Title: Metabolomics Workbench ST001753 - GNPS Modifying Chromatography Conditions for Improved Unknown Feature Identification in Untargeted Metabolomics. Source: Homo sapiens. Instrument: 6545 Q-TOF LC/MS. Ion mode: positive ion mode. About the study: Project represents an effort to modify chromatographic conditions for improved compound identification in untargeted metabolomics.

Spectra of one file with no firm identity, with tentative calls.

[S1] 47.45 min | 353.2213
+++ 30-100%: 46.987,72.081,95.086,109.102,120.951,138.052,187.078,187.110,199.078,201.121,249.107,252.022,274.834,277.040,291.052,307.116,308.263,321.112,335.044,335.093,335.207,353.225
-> By mass alone: 95.086 C7H11+, 72.081 C4H10N+. Formula: undetermined. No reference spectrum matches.

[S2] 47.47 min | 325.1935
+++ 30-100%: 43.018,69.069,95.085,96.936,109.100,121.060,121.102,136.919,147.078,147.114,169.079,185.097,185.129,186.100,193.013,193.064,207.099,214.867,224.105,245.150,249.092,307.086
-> By mass alone: 121.102 C9H13+, 69.069 C5H9+, 43.018 C2H3O+. Formula: undetermined. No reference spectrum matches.

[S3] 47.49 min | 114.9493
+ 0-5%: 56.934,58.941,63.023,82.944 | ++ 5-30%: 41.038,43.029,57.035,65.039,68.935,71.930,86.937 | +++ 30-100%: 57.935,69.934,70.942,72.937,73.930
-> Likely inorganic or metal-containing ion.

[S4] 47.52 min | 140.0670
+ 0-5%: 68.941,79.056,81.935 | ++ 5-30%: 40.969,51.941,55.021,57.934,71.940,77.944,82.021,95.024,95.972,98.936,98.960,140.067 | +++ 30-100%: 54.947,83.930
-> Likely inorganic or metal-containing ion.

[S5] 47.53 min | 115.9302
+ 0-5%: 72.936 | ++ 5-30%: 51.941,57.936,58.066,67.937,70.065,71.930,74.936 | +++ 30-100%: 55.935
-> Likely inorganic or metal-containing ion.

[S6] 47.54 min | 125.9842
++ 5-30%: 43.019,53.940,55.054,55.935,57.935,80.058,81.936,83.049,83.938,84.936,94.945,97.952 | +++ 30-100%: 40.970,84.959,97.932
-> Likely inorganic or metal-containing ion.

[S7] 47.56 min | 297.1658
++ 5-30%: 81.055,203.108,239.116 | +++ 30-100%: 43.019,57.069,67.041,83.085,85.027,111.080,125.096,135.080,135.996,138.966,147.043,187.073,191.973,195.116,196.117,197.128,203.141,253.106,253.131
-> By mass alone: 83.085 C6H11+, 57.069 C4H9+, 43.019 C2H3O+. Formula: undetermined. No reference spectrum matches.

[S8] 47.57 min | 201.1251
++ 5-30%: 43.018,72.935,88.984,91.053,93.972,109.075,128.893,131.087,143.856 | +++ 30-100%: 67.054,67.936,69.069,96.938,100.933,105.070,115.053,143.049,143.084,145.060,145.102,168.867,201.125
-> By mass alone: 145.102 C11H13+, 105.070 C8H9+, 69.069 C5H9+, 67.054 C5H7+, 43.018 C2H3O+. Formula: undetermined. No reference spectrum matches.

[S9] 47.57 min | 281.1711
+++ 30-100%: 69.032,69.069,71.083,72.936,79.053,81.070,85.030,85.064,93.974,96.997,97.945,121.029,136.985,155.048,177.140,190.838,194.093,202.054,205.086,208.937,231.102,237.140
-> By mass alone: 81.070 C6H9+, 69.069 C5H9+. Formula: undetermined. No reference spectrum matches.

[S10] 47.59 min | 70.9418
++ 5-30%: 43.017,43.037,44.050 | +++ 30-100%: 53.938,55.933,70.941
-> Likely inorganic or metal-containing ion.

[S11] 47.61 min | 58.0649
++ 5-30%: 42.033 [C2H4N+],56.048 | +++ 30-100%: 43.043,58.064 [C3H8N+ (precursor)]
-> Likely formula C3H7N ([M+H]+, ion C3H8N+).
Ranked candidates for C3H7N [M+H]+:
- Allylamine, C=CCN 0.25
- Azetidine, C1CNC1 0.13
- Propyleneimine, CC1CN1 0.13
- other 0.49

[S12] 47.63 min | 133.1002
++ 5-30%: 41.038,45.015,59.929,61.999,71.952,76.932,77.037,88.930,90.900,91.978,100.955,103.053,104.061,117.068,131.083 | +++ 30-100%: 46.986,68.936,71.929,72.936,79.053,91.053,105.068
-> Ion formula C10H13+; adduct and structure open. Some main peaks are unassigned, so the spectrum may be mixed.

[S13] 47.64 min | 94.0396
++ 5-30%: 40.019 [C2H2N+],51.021,52.025,65.038,77.038,94.036 | +++ 30-100%: 67.028 [C3H3N2+],78.038
-> Likely formula C4H3N3 ([M+H]+, ion C4H4N3+).
Ranked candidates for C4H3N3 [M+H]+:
- 2-(aminomethylidene)propanedinitrile, N#CC(C#N)=CN 0.07
- 1H-imidazole-5-carbonitrile, N#Cc1cnc[nH]1 0.06
- other 0.87

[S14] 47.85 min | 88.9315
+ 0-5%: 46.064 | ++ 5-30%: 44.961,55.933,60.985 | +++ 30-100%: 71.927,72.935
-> Likely inorganic or metal-containing ion.

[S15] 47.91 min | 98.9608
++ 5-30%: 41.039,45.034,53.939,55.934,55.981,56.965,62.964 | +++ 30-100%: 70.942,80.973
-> Likely inorganic or metal-containing ion.
